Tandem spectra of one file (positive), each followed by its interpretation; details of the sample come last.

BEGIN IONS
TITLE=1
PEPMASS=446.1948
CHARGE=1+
85.0286 72 C4H5O2+
105.0183 79 C3H5O4+
117.0699 169 C9H9+
127.0389 79 C6H7O3+
138.0552 27
145.0497 56 C6H9O4+
145.1012 999 C11H13+
163.1117 252 C11H15O+
187.1119 49 C13H15O+
221.1540 24
249.1485 67 C15H21O3+
253.1225 51
297.1082 25
446.1925 49 precursor
END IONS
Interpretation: Best ion formula, uncertain: C19H32N3O7S+. A better scan would help confirm this. Confidence 0.82. RT 147 s.

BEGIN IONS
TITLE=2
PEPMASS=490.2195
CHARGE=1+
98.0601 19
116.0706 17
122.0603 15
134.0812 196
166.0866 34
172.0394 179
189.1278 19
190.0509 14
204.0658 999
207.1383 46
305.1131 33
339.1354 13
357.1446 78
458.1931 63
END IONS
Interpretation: Fragments with one fitting formula: 134.0812 C5H12NO3+. Ranked ion formulas (unconfirmed): C24H32N3O8+ (97% of fragment height). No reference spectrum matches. RT 148 s.

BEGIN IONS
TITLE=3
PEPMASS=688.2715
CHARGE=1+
122.0608 64 C7H8NO+
124.0755 119 C7H10NO+
132.0108 64
136.0757 68 C8H10NO+
146.0593 67 C9H8NO+
166.0859 447 C9H12NO2+
190.0507 99 C10H8NO3+
204.0662 105 C11H10NO3+
206.1464 69
297.1227 108 C17H17N2O3+
325.1180 999 C18H17N2O4+
329.1122 236
343.1288 99 C18H19N2O5+
494.1924 770 C26H28N3O7+
END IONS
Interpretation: Ion C33H42N3O13+, likely [M+H]+ of C33H41N3O13; structure open. Confidence 0.70. RT 148 s.

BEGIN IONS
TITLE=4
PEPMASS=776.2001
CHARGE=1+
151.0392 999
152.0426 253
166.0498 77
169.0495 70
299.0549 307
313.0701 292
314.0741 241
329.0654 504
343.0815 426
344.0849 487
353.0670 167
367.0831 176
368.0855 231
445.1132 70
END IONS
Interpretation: Formula: undetermined. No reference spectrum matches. RT 149 s.

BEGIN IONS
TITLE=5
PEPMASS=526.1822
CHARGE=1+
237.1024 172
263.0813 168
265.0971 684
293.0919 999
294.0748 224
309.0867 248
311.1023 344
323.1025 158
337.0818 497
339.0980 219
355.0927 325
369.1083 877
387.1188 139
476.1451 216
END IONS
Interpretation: Precursor loses C8H13NO5 to 323.1025. Ranked ion formulas (unconfirmed): C26H28N3O9+ (95% of fragment height). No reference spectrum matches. RT 149 s.

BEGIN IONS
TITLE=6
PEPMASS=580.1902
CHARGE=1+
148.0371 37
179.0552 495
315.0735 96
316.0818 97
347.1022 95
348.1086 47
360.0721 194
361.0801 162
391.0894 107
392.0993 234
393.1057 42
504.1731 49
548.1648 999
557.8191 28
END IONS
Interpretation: Precursor loses CH4O to 548.1648. Ranked ion formulas (unconfirmed): C27H31N3NaO10+ (94% of fragment height). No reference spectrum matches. RT 150 s.

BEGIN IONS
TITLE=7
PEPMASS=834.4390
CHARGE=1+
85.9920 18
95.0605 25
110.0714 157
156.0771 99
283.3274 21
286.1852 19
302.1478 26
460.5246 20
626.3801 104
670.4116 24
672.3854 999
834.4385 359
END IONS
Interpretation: Precursor loses C6H10O5 to 672.3854. Fragments with one fitting formula: 156.0771 C6H10N3O2+, 110.0714 C5H8N3+. Formula: undetermined. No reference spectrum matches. RT 151 s.

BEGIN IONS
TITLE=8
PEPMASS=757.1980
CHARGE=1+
145.0285 58 C9H5O2+
147.0441 127 C9H7O2+
163.0391 999 C9H7O3+
283.0598 293 C16H11O5+
299.0546 53 C16H11O6+
307.0818 54 C15H15O7+
313.0703 497 C17H13O6+
329.0655 85 C17H13O7+
337.0705 241 C19H13O6+
367.0816 108 C20H15O7+
379.0813 86 C21H15O7+
397.0921 86 C21H17O8+
415.1024 122 C21H19O9+
433.1129 126 C21H21O10+
END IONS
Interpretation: [M+H]+ of C36H36O18; a weak lead is O=C(C=Cc1ccc(O)c(O)c1)OCC1OC(OC2C(c3c(O)cc4oc(-c5ccc(O)cc5)cc(=O)c4c3O)OC(CO)C(O)C2O)C(O)C(O)C1O or something close to it. Confidence 0.53. RT 152 s.
Chance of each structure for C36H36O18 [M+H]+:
  0.23 O=C(C=Cc1ccc(O)c(O)c1)OCC1OC(OC2C(c3c(O)cc4oc(-c5ccc(O)cc5)cc(=O)c4c3O)OC(CO)C(O)C2O)C(O)C(O)C1O
  0.08 Isovitexin 7-O-(6'''-caffeoyl)-glucopyranoside, O=C(C=Cc1ccc(O)c(O)c1)OCC1OC(Oc2cc3oc(-c4ccc(O)cc4)cc(=O)c3c(O)c2C2OC(CO)C(O)C(O)C2O)C(O)C(O)C1O
  0.69 something else

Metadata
Source: Cucumis melo
Acquired on: Q Exactive
Study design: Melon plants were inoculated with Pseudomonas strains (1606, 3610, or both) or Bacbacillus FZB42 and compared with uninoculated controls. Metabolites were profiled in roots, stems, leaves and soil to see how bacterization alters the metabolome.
Treatment: Bacillus FZB42
Material: leaf 5
Title: bacterized plants
Keywords: Bacterized plants
